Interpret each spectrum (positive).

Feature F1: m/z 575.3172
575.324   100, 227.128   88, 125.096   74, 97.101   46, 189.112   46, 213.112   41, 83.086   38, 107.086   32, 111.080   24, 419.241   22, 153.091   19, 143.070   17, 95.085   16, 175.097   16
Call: Formula candidates: C27H47N2O11+ (score 0.70, explains 88%). If right, neutral C27H46N2O11, [M+H]+. If C27H47N2O11+: assigned ions: 227.128 C12H19O4+, 213.112 C11H17O4+, 189.112 C9H17O4+, 175.097 C8H15O4+, 153.091 C9H13O2+, 143.070 C7H11O3+, 111.080 C7H11O+, 107.086 C8H11+, 97.101 C7H13+, 95.085 C7H11+, 83.086 C6H11+. Retention 4.9 min.

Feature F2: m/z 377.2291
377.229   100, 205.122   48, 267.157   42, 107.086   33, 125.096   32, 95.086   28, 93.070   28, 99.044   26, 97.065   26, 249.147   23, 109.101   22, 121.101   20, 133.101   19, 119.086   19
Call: By mass alone: 133.101 C10H13+, 119.086 C9H11+, 109.101 C8H13+, 107.086 C8H11+, 99.044 C5H7O2+, 97.065 C6H9O+, 95.086 C7H11+, 93.070 C7H9+. Retention 5.7 min.

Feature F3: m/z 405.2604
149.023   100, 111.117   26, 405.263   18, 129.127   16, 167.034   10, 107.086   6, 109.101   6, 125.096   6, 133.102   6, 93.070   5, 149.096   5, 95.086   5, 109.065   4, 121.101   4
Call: By mass alone: 133.102 C10H13+, 129.127 C8H17O+, 111.117 C8H15+, 109.101 C8H13+, 107.086 C8H11+, 93.070 C7H9+. Retention 5.8 min.

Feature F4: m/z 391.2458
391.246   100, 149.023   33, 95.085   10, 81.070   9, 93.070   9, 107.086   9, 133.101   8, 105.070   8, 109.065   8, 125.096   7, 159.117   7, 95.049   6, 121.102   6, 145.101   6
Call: Ion formula probably C21H36NaO5+. Retention 5.7 min.
Assigned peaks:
  81.070 C6H9+
  93.070 C7H9+
  95.049 C6H7O+
  95.085 C7H11+
  105.070 C8H9+
  107.086 C8H11+
  109.065 C7H9O+
  133.101 C10H13+
  145.101 C11H13+
  149.023 C8H5O3+
  159.117 C12H15+
  391.246 C21H36NaO5+ (precursor)

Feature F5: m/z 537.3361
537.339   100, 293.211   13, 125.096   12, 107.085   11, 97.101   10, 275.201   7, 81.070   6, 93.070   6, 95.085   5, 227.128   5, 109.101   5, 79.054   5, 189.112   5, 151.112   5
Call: Formula candidates: C29H49N2O5S+ (score 0.74, explains 100%). If C29H49N2O5S+: fragment formulas: 293.211 C18H29O3+, 275.201 C18H27O2+, 227.128 C12H19O4+, 189.112 C9H17O4+, 151.112 C10H15O+, 109.101 C8H13+, 107.085 C8H11+, 97.101 C7H13+, 95.085 C7H11+, 93.070 C7H9+, 81.070 C6H9+, 79.054 C6H7+. Retention 6.0 min.

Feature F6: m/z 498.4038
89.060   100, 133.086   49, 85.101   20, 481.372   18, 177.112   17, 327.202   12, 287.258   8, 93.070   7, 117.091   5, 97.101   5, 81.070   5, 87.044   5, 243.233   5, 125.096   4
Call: By mass alone: 133.086 C6H13O3+, 117.091 C6H13O2+, 93.070 C7H9+, 89.060 C4H9O2+, 85.101 C6H13+. Often a marker: 133.086 (polyethylene glycol unit), 89.060 (polyethylene glycol unit); isomers are possible. Retention 6.2 min.

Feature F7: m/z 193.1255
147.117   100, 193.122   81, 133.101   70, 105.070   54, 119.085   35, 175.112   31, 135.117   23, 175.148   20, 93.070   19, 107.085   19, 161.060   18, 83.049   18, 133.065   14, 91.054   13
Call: No annotation. Retention 4.6 min.

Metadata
Study organism: Homo sapiens
Acquired on: Q Exactive
Study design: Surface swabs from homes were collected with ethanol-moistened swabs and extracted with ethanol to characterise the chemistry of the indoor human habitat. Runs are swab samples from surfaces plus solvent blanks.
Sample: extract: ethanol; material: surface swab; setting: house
Title: Homechem LCMS data
Repository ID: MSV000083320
